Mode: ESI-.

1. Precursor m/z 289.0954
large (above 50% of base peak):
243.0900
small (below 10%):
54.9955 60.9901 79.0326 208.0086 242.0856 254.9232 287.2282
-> Precursor loses CH2O2 to 243.0900. Tentative formulas, best first: C11H18N2O5P- (39% of fragment height). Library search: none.

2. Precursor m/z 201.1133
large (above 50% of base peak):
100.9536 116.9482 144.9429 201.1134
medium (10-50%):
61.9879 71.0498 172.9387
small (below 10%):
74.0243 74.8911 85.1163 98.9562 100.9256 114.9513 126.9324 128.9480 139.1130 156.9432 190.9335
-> Likely inorganic or metal-containing ion.

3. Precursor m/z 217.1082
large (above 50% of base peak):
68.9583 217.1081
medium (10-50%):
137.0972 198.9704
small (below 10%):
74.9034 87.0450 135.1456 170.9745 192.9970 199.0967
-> Ion formula probably C10H17O5-.

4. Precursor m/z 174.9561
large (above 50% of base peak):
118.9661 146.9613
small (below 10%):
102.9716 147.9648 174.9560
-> Reads as calcium adduct ion (CaC3H3O6-).

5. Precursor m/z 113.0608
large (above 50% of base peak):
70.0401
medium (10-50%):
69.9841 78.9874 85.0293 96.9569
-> C6H9O2-; most likely C6H10O2 as [M-H]-. No structure assigned. Some main peaks are unassigned, so the spectrum may be mixed.

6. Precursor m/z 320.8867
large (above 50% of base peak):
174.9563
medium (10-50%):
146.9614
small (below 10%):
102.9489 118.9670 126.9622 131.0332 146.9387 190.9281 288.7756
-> Likely inorganic or metal-containing ion.

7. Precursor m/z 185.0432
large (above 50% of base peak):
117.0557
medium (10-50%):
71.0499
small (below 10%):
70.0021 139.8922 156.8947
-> No confident formula. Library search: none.

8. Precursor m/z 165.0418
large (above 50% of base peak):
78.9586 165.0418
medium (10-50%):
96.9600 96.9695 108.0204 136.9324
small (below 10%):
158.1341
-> The ion is C6H5N4O2-.

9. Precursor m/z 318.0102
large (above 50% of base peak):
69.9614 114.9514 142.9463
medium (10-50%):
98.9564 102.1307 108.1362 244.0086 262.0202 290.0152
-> Precursor loses CO to 290.0152, C2H2O3 to 244.0086. No confident formula. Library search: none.

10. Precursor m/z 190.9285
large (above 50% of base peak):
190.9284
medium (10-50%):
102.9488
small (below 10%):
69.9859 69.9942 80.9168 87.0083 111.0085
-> No confident formula. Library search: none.

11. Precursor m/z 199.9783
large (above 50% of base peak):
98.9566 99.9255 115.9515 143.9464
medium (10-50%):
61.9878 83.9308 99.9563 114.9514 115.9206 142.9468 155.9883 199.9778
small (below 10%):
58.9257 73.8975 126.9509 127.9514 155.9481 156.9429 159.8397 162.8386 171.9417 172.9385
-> Likely inorganic or metal-containing ion.

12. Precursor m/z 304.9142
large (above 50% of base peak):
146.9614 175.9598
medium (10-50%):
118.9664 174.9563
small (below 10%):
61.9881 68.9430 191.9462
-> Likely inorganic or metal-containing ion.

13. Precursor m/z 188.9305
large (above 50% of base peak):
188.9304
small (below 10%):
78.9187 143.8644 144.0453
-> C4H2BrN2O2-; most likely C4H3BrN2O2 as [M-H]-. No structure assigned.

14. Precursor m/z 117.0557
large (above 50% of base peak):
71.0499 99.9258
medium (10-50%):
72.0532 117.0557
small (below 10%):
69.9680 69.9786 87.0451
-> Precursor loses CH2O2 to 71.0499. No confident formula. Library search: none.

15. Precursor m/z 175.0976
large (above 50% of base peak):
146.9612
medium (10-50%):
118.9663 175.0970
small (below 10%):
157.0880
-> Ion formula probably C8H15O4-. Some main peaks are unassigned, so the spectrum may be mixed.
